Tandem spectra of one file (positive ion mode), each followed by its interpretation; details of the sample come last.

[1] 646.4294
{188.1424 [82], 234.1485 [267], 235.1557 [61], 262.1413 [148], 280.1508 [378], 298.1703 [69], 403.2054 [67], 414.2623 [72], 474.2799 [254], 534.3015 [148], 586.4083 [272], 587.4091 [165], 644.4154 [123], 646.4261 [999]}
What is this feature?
C35H61NNaO8+; most likely C35H61NO8 as [M+Na]+. No structure assigned. This scan alone may not settle the call. (p = 0.71). Retention time: 614 s.
Peaks:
  188.1424: C13H18N+
  234.1485: C14H20NO2+
  235.1557: C14H21NO2+•
  262.1413: C13H21NNaO3+
  280.1508: C13H23NNaO4+
  298.1703: C23H22+•
  534.3015: C27H45NNaO8+ (loss of C8H16)
  646.4261: C35H61NNaO8+ (precursor)

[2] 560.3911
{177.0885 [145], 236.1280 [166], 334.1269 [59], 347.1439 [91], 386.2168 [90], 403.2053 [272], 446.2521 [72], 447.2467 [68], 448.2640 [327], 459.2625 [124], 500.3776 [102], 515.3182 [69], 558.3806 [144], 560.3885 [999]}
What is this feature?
Tentative composition C31H55NNaO6+. This scan alone may not settle the call. Retention time: 616 s.

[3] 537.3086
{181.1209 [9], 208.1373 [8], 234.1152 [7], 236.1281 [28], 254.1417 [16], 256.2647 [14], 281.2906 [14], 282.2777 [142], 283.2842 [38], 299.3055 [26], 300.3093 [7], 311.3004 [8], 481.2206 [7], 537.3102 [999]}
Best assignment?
Tentative composition C31H47NaO4P+. Another ion of the same compound would help confirm this. Retention time: 617 s.

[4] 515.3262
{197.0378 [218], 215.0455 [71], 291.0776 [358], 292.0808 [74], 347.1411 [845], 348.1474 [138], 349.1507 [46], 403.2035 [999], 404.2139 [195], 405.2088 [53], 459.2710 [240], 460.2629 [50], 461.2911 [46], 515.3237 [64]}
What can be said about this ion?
C31H48O4P+; most likely C31H47O4P as [M+H]+. No structure assigned. (p = 0.87). Retention time: 617 s.
Ranked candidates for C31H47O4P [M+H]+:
  6% CC(=O)CP(=O)(Oc1ccc(C(C)(C)C)cc1C(C)(C)C)Oc1ccc(C(C)(C)C)cc1C(C)(C)C (in silico)
  6% CC(C)(C)c1cc2c(c(C(C)(C)C)c1)OP(=O)(O)Oc1c(cc(C(C)(C)C)cc1C(C)(C)C)CCC2
  88% other
Peaks:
  291.0776: C15H16O4P+
  347.1411: C19H24O4P+ (loss of C12H24)
  403.2035: C23H32O4P+ (loss of C8H16)
  515.3237: C31H48O4P+ (precursor)

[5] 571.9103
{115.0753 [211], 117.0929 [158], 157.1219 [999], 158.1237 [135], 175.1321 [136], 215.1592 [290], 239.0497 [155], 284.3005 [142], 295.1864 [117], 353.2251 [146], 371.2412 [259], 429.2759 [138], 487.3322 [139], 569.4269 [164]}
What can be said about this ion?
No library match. Formula: undetermined. Low-mass fragments fit 157.1219 C9H17O2+, 115.0753 C6H11O2+. Retention time: 626 s.

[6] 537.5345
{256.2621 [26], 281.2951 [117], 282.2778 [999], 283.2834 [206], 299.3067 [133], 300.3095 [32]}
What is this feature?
[M+H]+ of C34H68N2O2; a weak lead is N-[2-(hexadecanoylamino)ethyl]hexadecanamide, CCCCCCCCCCCCCCCC(=O)NCCNC(=O)CCCCCCCCCCCCCCC or something close to it. (p = 0.68). Retention time: 629 s.
Ranked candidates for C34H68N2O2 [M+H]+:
  68% N-[2-(hexadecanoylamino)ethyl]hexadecanamide, CCCCCCCCCCCCCCCC(=O)NCCNC(=O)CCCCCCCCCCCCCCC
  32% other
Peaks:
  281.2951: C18H37N2+
  282.2778: C18H36NO+

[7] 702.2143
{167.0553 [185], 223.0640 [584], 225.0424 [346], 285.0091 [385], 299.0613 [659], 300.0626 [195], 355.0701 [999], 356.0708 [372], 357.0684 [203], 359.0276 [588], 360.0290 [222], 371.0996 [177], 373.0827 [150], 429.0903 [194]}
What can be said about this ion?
Likely siloxane background ion. (p = 0.95). Retention time: 635 s.

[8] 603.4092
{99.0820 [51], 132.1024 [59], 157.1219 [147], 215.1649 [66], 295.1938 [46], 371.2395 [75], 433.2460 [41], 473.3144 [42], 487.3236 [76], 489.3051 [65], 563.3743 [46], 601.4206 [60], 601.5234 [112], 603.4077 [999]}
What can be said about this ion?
Tentative composition C30H60NaO10+. This scan alone may not settle the call. Retention time: 640 s.

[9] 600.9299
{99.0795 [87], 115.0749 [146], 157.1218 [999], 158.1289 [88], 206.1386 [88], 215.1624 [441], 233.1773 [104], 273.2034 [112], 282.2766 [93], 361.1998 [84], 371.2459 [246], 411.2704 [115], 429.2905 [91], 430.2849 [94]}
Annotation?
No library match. Formula: undetermined. Low-mass fragments fit 158.1289 C7H16N3O+, 157.1218 C9H17O2+, 115.0749 C6H11O2+. Retention time: 640 s.

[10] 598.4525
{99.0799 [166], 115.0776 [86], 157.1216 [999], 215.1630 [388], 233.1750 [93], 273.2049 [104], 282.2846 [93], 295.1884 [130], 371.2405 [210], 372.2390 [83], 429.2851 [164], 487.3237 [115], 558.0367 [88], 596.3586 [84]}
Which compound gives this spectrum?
Tentative composition C30H64NO10+. (p = 0.56). Retention time: 642 s.
Peaks:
  99.0799: C6H11O+
  157.1216: C9H17O2+
  215.1630: C12H23O3+
  233.1750: C12H25O4+
  273.2049: C15H29O4+

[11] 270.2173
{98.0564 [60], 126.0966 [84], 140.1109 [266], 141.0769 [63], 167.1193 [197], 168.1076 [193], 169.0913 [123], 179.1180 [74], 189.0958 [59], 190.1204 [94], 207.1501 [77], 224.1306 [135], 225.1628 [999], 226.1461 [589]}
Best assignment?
Tentative composition C14H28N3O2+. This scan alone may not settle the call. Much of the strong signal is not assigned to this ion. Retention time: 653 s.

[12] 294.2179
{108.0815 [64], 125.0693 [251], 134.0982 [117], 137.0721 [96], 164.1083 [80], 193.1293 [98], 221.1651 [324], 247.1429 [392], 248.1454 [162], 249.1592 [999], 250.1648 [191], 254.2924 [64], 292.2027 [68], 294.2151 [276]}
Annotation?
Tentative composition C16H28N3O2+. This scan alone may not settle the call. (p = 0.71). Retention time: 663 s.
Peaks:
  108.0815: C7H10N+ (loss of C9H18N2O2)
  221.1651: C13H21N2O+ (loss of C3H7NO)
  249.1592: C14H21N2O2+ (loss of C2H7N)
  294.2151: C16H28N3O2+ (precursor)

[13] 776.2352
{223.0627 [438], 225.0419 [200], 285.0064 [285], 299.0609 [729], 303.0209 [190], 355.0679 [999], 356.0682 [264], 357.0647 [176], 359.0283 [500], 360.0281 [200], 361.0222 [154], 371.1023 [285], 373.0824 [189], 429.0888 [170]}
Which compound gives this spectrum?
Likely siloxane background ion. (p = 0.95). Retention time: 664 s.

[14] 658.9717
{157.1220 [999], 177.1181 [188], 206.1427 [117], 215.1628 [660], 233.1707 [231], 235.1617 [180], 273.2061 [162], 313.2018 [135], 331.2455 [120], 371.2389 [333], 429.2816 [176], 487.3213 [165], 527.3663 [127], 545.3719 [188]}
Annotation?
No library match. Formula: undetermined. Low-mass fragments fit 157.1220 C9H17O2+. Retention time: 678 s.

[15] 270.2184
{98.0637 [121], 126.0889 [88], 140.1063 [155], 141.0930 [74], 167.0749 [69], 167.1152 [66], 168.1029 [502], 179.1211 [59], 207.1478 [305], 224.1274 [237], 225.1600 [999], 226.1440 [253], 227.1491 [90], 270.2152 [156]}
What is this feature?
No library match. Formula: undetermined. Neutral losses: C2H7N to 225.1600. Low-mass fragments fit 140.1063 C8H14NO+. Retention time: 688 s.

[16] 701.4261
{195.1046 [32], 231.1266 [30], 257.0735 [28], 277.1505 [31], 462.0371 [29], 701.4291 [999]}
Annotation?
Tentative composition C40H61O10+. This scan alone may not settle the call. Retention time: 694 s.

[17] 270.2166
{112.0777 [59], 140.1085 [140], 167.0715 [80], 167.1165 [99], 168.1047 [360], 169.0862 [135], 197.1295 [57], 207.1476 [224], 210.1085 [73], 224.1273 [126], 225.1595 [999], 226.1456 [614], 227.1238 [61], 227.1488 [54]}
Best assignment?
Tentative composition C14H28N3O2+. This scan alone may not settle the call. Retention time: 720 s.

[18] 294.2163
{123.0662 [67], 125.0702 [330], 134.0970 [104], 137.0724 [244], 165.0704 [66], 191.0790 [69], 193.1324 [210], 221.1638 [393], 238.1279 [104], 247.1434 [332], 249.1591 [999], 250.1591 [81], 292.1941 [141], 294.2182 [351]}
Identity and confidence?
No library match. Formula: undetermined. Neutral losses: C2H7N to 249.1591. Retention time: 727 s.

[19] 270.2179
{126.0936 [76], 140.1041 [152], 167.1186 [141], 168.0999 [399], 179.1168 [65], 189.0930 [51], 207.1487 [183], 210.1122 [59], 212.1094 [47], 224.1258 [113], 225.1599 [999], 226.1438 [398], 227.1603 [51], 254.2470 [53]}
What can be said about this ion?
C14H28N3O2+; most likely C14H27N3O2 as [M+H]+. No structure assigned. This scan alone may not settle the call. (p = 0.78). Retention time: 752 s.
Peaks:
  167.1186: C9H15N2O+ (loss of C5H13NO)
  207.1487: C12H19N2O+ (loss of C2H9NO)
  225.1599: C12H21N2O2+ (loss of C2H7N)

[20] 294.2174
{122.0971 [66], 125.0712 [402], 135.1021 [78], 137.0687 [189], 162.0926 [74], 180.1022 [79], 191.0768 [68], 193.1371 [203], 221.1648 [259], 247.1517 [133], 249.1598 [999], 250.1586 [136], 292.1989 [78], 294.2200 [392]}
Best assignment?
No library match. Ranked ion formulas (unconfirmed): C16H28N3O2+ (score 0.22, explains 38%). Neutral losses: C2H7N to 249.1598. Low-mass fragments fit 125.0712 C6H9N2O+. Retention time: 760 s.

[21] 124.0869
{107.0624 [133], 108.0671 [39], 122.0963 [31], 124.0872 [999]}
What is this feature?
Tentative composition C6H10N3+. Retention time: 781 s.

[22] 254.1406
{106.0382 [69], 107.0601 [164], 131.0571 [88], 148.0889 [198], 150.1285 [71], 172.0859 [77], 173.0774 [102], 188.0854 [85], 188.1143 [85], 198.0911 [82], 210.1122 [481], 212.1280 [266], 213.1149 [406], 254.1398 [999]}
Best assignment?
The ion is C14H16N5+. This scan alone may not settle the call. Retention time: 783 s.

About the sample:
Organism: Staphylococcus aureus
Acquired on: maXis
Sample metadata: strain: JE2; medium: BHI with XAD16; extract: methanol-water (4:1); setting: anaerobic; material: culture XAD16 extract; method: C18 reversed phase, maXis Q-TOF, ESI positive; treatment: monoculture
Study: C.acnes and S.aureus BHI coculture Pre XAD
